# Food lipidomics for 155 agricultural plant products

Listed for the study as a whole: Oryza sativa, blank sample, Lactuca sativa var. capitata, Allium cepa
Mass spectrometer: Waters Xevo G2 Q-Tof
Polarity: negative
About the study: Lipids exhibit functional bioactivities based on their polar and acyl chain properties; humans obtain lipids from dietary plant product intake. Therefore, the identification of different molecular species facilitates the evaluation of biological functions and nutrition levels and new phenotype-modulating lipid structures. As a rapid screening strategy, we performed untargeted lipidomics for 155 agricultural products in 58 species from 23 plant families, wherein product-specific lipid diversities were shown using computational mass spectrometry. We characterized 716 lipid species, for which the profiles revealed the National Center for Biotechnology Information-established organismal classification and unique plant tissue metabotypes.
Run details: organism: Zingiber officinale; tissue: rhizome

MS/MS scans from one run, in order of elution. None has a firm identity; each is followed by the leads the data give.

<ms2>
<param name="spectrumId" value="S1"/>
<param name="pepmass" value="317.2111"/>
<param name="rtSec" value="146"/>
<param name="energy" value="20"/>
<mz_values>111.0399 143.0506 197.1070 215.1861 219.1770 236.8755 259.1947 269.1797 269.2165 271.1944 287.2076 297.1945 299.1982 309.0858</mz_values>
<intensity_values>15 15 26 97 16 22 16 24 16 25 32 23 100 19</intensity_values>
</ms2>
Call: Ion formula probably C20H29O3-. A better scan would help confirm this. Much of the strong signal is not assigned to this ion.

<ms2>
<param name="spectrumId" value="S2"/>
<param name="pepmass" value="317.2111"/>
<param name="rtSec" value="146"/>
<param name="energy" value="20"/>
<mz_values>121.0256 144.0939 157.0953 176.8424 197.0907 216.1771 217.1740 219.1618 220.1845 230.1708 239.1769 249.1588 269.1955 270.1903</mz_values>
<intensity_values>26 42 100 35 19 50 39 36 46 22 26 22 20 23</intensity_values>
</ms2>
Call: Ion formula probably C20H29O3-. A better scan would help confirm this. Much of the strong signal is not assigned to this ion.

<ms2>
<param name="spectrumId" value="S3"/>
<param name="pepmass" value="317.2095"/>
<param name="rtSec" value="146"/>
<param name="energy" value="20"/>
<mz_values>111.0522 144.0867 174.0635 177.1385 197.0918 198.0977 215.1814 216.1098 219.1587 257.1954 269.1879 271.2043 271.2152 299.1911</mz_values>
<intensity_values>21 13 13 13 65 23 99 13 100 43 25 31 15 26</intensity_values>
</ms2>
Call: Ion formula probably C20H29O3-. A better scan would help confirm this. Much of the strong signal is not assigned to this ion.

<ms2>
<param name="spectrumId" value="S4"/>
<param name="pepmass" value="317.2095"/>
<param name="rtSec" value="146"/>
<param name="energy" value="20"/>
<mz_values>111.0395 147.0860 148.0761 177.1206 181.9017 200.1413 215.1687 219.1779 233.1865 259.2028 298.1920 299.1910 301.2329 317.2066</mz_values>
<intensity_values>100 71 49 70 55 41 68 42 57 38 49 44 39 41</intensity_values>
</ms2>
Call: Ion formula probably C20H29O3-. A better scan would help confirm this. Much of the strong signal is not assigned to this ion.

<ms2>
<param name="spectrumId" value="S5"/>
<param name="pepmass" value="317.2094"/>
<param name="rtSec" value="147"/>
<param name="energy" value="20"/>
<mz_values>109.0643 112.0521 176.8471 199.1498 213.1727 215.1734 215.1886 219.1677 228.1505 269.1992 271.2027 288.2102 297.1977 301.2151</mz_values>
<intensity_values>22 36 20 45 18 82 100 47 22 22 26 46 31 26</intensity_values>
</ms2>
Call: Ion formula probably C20H29O3-. A better scan would help confirm this. Much of the strong signal is not assigned to this ion.

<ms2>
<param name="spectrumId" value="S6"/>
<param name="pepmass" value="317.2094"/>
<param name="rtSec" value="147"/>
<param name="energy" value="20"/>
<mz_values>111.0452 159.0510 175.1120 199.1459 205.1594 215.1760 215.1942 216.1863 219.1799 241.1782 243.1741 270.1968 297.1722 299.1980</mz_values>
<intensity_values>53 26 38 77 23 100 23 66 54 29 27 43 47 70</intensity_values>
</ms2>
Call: Ion formula probably C20H29O3-. A better scan would help confirm this. Much of the strong signal is not assigned to this ion.

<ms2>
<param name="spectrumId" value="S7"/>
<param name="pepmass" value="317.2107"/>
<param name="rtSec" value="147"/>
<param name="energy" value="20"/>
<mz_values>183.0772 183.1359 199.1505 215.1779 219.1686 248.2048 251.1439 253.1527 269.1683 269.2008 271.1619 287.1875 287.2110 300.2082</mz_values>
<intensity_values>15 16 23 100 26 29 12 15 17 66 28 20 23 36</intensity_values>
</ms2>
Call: Ion formula probably C20H29O3-. A better scan would help confirm this. Much of the strong signal is not assigned to this ion.

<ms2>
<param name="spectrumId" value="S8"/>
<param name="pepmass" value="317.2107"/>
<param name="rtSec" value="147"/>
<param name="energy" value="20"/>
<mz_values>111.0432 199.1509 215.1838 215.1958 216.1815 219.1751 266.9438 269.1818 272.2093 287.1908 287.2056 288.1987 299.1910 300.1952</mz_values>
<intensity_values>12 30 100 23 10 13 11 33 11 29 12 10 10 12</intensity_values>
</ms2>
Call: Ion formula probably C20H29O3-. A better scan would help confirm this. Much of the strong signal is not assigned to this ion.

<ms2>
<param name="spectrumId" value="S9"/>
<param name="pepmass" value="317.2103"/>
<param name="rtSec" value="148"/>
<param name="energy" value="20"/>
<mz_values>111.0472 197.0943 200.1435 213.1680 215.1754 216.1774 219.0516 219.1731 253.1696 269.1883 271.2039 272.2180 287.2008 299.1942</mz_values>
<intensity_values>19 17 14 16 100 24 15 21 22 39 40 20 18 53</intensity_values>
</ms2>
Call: Ion formula probably C20H29O3-. A better scan would help confirm this. Much of the strong signal is not assigned to this ion.

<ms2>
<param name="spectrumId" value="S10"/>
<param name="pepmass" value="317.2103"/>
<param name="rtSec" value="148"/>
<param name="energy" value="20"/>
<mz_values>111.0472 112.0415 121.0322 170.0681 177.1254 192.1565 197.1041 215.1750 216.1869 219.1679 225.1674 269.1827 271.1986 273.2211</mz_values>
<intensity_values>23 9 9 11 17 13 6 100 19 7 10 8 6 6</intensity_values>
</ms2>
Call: Ion formula probably C20H29O3-. A better scan would help confirm this. Much of the strong signal is not assigned to this ion.

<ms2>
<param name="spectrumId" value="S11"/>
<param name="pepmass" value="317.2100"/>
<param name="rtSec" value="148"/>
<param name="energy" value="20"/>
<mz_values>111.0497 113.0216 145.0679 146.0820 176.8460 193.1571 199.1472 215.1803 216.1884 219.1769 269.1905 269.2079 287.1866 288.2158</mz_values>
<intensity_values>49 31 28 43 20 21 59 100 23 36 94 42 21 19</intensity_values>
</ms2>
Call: Ion formula probably C20H29O3-. A better scan would help confirm this. Much of the strong signal is not assigned to this ion.

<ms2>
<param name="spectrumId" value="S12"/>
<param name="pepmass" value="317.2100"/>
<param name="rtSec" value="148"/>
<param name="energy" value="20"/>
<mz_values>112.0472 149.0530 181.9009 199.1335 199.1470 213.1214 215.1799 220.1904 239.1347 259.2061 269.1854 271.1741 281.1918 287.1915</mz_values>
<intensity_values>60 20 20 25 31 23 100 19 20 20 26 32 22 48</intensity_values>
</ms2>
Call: Ion formula probably C20H29O3-. A better scan would help confirm this. Much of the strong signal is not assigned to this ion.

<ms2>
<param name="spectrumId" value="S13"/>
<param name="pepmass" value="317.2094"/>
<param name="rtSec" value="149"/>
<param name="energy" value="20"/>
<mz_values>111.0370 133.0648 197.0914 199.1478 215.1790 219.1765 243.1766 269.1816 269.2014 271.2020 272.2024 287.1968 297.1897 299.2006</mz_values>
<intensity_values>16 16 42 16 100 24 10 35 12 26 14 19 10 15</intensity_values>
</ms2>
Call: Ion formula probably C20H29O3-. A better scan would help confirm this.

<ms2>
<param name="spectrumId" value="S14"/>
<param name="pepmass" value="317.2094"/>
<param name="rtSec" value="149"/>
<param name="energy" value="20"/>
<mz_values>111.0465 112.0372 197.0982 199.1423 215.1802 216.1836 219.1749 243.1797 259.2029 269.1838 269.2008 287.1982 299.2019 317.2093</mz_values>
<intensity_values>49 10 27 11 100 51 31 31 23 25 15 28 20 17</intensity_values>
<ion>"C6H7O2-" "" "" "" "C16H23-" "" "C15H23O- (loss of C5H6O2)" "" "" "" "" "C19H27O2- (loss of CH2O)" "C20H27O2- (loss of H2O)" "C20H29O3- precursor"</ion>
</ms2>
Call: Ion formula probably C20H29O3-. A better scan would help confirm this. (p = 0.70)

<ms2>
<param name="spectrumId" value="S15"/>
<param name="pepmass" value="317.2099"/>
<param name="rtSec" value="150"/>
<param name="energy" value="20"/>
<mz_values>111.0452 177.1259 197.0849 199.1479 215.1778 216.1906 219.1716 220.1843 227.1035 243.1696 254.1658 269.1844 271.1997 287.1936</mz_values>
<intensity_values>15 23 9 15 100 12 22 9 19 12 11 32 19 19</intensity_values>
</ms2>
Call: Ion formula probably C20H29O3-. A better scan would help confirm this. Much of the strong signal is not assigned to this ion.

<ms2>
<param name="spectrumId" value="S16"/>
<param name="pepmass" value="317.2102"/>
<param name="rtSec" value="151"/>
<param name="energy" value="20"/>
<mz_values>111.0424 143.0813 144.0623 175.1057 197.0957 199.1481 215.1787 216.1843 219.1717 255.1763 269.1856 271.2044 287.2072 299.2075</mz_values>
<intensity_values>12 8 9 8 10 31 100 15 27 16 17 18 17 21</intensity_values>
<ion>"" "" "" "" "" "C15H19-" "C16H23-" "" "" "C18H23O- (loss of C2H6O2)" "" "C19H27O- (loss of CH2O2)" "" ""</ion>
</ms2>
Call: Ion formula probably C20H29O3-. A better scan would help confirm this. (p = 0.79)

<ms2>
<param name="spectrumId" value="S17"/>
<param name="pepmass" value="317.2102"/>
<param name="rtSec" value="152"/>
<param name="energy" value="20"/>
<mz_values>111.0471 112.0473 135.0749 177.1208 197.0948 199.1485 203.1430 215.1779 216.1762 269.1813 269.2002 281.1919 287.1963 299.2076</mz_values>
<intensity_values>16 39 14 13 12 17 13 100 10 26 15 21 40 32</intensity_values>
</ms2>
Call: Ion formula probably C20H29O3-. A better scan would help confirm this.

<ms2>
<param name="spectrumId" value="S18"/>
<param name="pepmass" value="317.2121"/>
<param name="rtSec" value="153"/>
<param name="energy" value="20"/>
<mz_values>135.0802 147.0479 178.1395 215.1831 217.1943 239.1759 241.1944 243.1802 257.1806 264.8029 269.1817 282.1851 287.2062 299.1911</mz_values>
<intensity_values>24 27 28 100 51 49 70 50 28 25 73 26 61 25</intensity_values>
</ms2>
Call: Ion formula probably C20H29O3-. Much of the strong signal is not assigned to this ion.

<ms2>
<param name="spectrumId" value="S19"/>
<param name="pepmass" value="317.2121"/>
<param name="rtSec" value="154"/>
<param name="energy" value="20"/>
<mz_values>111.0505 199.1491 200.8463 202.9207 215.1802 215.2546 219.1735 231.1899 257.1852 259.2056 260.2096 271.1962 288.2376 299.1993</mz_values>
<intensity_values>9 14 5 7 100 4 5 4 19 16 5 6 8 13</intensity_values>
<ion>"" "C15H19-" "" "" "C16H23-" "" "C15H23O- (loss of C5H6O2)" "" "" "C18H27O- (loss of C2H2O2)" "" "" "" "C20H27O2- (loss of H2O)"</ion>
</ms2>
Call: Ion formula probably C20H29O3-. (p = 0.81)

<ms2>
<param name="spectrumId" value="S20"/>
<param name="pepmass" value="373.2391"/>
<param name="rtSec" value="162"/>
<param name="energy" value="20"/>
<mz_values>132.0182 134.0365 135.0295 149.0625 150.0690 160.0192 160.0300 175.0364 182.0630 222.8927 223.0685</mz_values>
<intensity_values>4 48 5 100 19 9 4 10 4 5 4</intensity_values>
<ion>"" "" "" "C9H9O2-" "" "" "" "" "" "" ""</ion>
</ms2>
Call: [M-H]- of C23H34O4; probably 1-(4-hydroxy-3-methoxyphenyl)hexadec-1-ene-3,5-dione, CCCCCCCCCCCC(=O)CC(=O)C=Cc1ccc(O)c(OC)c1 or a near isomer. (p = 0.76).
Chance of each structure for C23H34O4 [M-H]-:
1-(4-hydroxy-3-methoxyphenyl)hexadec-1-ene-3,5-dione, CCCCCCCCCCCC(=O)CC(=O)C=Cc1ccc(O)c(OC)c1, p=0.76
none of these, p=0.24

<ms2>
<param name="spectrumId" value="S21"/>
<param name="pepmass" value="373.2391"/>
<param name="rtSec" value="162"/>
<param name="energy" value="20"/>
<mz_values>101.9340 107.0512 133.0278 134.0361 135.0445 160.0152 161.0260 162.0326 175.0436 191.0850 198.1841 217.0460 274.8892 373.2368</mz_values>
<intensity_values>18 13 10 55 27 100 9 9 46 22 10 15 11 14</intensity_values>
<ion>"" "C7H7O-" "C8H5O2-" "" "C8H7O2-" "" "C9H5O3-" "" "" "C15H11-" "" "" "" "C23H33O4- precursor"</ion>
</ms2>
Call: Ion formula probably C23H33O4-. (p = 0.66).
Chance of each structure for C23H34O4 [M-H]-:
CCCCCCCCCCCC(=O)C=C(O)C=Cc1ccc(O)c(OC)c1, p=0.39
1-(4-hydroxy-3-methoxyphenyl)hexadec-1-ene-3,5-dione, CCCCCCCCCCCC(=O)CC(=O)C=Cc1ccc(O)c(OC)c1, p=0.04
none of these, p=0.57

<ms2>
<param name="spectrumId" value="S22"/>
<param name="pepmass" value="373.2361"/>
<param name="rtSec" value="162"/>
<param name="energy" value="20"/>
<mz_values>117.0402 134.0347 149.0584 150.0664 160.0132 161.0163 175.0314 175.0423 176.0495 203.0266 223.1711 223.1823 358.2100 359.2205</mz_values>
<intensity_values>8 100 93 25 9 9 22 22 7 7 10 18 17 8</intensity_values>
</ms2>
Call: Ion formula probably C23H33O4-. A better scan would help confirm this. Much of the strong signal is not assigned to this ion.

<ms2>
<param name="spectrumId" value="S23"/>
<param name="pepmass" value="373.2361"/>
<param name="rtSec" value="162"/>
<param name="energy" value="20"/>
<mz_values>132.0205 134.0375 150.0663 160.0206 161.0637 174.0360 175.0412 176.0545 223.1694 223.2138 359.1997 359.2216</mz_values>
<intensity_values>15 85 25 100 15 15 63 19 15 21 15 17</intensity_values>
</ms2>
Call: Ion formula probably C23H33O4-. A better scan would help confirm this.

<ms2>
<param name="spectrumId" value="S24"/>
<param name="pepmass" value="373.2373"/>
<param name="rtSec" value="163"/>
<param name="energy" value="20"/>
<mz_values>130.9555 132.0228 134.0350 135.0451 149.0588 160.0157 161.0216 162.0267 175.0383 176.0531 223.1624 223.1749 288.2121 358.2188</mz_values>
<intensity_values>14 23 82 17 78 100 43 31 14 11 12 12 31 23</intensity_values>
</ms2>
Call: Ion formula probably C23H33O4-. A better scan would help confirm this. Much of the strong signal is not assigned to this ion.

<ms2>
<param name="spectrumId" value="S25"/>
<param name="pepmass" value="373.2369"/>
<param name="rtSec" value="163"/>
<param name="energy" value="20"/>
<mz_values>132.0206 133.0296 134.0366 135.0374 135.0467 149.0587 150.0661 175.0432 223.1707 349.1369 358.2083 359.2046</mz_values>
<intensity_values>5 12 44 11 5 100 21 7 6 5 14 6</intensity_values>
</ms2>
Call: Ion formula probably C23H33O4-. A better scan would help confirm this. Much of the strong signal is not assigned to this ion.

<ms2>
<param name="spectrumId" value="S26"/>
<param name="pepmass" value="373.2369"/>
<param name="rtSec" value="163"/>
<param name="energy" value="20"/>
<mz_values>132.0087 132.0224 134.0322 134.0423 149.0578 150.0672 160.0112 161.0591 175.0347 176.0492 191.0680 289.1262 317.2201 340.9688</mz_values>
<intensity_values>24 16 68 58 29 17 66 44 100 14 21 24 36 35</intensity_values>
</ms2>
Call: Ion formula probably C23H33O4-. A better scan would help confirm this. Much of the strong signal is not assigned to this ion.

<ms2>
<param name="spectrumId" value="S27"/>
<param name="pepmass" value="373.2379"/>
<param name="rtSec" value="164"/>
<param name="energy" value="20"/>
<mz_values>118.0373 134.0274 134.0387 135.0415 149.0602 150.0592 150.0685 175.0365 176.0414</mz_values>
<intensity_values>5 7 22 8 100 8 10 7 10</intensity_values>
<ion>"" "" "" "" "C9H9O2-" "" "" "" ""</ion>
</ms2>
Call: Ion formula probably C23H33O4-. A better scan would help confirm this. (p = 0.70).
Chance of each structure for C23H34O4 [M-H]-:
CCCCCCCCCCCC(=O)C=C(O)C=Cc1ccc(O)c(OC)c1, p=0.27
1-(4-hydroxy-3-methoxyphenyl)hexadec-1-ene-3,5-dione, CCCCCCCCCCCC(=O)CC(=O)C=Cc1ccc(O)c(OC)c1, p=0.07
none of these, p=0.66

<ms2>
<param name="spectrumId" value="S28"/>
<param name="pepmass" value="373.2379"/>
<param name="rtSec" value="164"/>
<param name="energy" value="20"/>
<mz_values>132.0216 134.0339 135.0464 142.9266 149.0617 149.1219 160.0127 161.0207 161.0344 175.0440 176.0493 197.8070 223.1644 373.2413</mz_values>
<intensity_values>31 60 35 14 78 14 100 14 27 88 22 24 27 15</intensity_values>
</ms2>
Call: Ion formula probably C23H33O4-. A better scan would help confirm this. Much of the strong signal is not assigned to this ion.

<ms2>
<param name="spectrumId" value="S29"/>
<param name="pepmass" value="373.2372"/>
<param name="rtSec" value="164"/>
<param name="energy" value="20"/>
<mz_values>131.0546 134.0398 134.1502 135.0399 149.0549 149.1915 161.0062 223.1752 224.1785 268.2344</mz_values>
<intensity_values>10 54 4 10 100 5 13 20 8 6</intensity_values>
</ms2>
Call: Ion formula probably C23H33O4-. A better scan would help confirm this. Much of the strong signal is not assigned to this ion.
